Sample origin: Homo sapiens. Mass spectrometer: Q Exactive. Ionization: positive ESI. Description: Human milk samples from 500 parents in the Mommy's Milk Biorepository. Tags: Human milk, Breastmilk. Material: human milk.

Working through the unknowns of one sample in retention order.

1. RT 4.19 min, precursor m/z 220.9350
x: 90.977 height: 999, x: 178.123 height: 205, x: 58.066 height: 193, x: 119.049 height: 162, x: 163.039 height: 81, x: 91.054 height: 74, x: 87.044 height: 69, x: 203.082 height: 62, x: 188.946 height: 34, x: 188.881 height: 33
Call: Formula: undetermined. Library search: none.

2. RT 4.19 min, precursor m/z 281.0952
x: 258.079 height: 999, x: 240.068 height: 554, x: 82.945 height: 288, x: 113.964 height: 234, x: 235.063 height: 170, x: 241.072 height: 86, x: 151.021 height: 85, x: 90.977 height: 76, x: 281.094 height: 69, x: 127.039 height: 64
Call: Reads as iron adduct ion (FeC12H21N2O2+).

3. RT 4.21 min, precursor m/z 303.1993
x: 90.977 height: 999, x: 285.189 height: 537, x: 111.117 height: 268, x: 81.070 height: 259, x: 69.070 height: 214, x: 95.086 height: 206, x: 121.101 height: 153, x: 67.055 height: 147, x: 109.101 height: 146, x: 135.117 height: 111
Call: Mass differences fit H2O to 285.189. Small ions: 111.117 C8H15+, 109.101 C8H13+, 95.086 C7H11+, 81.070 C6H9+, 69.070 C5H9+, 67.055 C5H7+. Formula: undetermined. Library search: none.

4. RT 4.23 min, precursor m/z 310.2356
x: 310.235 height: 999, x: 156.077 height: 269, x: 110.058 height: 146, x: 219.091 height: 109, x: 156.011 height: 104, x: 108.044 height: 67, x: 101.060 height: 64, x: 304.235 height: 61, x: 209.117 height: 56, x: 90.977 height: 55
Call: Tentative composition C16H33NNaO3+. A better scan would help confirm this.

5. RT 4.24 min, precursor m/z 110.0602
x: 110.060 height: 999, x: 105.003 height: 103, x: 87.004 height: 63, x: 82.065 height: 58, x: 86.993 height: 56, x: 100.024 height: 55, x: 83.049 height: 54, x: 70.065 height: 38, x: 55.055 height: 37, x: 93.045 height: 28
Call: Tentative composition C6H8NO+. A better scan would help confirm this.

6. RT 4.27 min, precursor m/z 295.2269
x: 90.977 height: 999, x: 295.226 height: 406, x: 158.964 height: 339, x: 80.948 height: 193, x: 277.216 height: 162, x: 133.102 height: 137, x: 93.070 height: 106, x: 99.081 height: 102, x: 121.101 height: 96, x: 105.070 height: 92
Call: Ion C18H31O3+, likely [M+H]+ of C18H30O3; structure open. Much of the strong signal is not assigned to this ion.

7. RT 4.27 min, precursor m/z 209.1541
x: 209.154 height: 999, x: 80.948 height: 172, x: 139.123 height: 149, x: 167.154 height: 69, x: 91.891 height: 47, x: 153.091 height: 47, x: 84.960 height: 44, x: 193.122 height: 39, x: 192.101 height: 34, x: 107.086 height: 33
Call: Tentative composition C13H21O2+.

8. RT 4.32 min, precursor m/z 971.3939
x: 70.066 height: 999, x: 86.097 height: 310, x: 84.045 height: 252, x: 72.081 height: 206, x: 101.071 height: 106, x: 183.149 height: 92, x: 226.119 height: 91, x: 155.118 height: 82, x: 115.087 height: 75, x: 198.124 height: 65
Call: Small ions: 155.118 C8H15N2O+, 115.087 C5H11N2O+, 101.071 C4H9N2O+, 86.097 C5H12N+, 84.045 C4H6NO+, 72.081 C4H10N+, 70.066 C4H8N+. Formula: undetermined. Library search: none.

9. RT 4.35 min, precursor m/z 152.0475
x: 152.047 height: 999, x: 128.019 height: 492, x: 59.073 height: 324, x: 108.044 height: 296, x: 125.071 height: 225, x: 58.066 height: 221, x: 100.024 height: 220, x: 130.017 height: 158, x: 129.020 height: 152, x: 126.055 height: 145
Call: Small ions: 108.044 C6H6NO+, 58.066 C3H8N+. Formula: undetermined. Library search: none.

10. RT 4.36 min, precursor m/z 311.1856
x: 209.117 height: 999 annotation: C12H17O3+ (loss of C5H10O2), x: 237.112 height: 889 annotation: C13H17O4+ (loss of C4H10O), x: 255.122 height: 146 annotation: C13H19O5+ (loss of C4H8), x: 238.116 height: 132, x: 57.070 height: 129 annotation: C4H9+, x: 153.055 height: 95 annotation: C8H9O3+ (loss of C9H18O2), x: 210.121 height: 90, x: 311.185 height: 86 annotation: precursor, x: 181.049 height: 66 annotation: C9H9O4+ (loss of C8H18O), x: 293.175 height: 59 annotation: C17H25O4+ (loss of H2O)
Call: Ion C17H27O5+, likely [M+H]+ of C17H26O5; structure open.

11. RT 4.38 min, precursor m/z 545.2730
x: 285.243 height: 999 annotation: C17H33O3+, x: 57.070 height: 267 annotation: C4H9+, x: 71.086 height: 202 annotation: C5H11+, x: 85.101 height: 188 annotation: C6H13+, x: 95.086 height: 174 annotation: C7H11+, x: 286.246 height: 152, x: 109.101 height: 149 annotation: C8H13+, x: 81.070 height: 129 annotation: C6H9+, x: 69.070 height: 105 annotation: C5H9+, x: 67.055 height: 83 annotation: C5H7+
Call: Tentatively the lipid LPI 14:0 (C23H45O12P, [M+H]+).

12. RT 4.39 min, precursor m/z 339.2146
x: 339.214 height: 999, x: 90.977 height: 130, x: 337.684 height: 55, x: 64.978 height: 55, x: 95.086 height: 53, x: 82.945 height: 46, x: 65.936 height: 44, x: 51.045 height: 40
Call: The ion is C17H32NaO5+. Another ion of the same compound would help confirm this.

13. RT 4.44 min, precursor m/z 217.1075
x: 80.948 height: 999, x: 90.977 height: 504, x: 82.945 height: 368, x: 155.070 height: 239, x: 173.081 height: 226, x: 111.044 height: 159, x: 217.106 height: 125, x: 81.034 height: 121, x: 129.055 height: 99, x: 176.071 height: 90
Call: Tentative composition C10H17O5+. This spectrum alone may not be enough to confirm it. Much of the strong signal is not assigned to this ion.

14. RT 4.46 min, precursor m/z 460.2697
x: 119.086 height: 999 annotation: C9H11+, x: 135.080 height: 236 annotation: C9H11O+, x: 99.044 height: 109 annotation: C5H7O2+, x: 120.089 height: 83, x: 107.086 height: 65 annotation: C8H11+, x: 69.034 height: 62 annotation: C4H5O+, x: 413.211 height: 60, x: 400.822 height: 58, x: 433.181 height: 55, x: 111.044 height: 55 annotation: C6H7O2+
Call: Tentative composition C26H38NO6+. A better scan would help confirm this.

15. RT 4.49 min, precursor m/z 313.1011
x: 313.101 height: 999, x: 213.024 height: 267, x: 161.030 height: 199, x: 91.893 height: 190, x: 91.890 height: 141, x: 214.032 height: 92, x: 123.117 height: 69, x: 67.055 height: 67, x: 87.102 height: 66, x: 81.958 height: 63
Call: Small ions: 67.055 C5H7+. Formula: undetermined. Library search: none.
